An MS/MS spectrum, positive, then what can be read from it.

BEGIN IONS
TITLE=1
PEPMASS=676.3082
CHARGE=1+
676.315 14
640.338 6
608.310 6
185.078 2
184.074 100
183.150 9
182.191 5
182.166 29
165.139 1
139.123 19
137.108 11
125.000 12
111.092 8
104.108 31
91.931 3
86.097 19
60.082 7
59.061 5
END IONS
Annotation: Small ions: 137.108 C8H13N2+, 111.092 C6H11N2+, 104.108 C5H14NO+, 86.097 C5H12N+, 60.082 C3H10N+, 59.061 C2H7N2+. It comes off at 2.2 min.

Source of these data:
Organism or sample type: Homo sapiens
Acquired on: Q-Exactive
Preparation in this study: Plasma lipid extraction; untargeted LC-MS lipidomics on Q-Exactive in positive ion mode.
Clinical group: normal control
Method: positive mode LC-MS, Q-Exactive
Material: plasma
Title: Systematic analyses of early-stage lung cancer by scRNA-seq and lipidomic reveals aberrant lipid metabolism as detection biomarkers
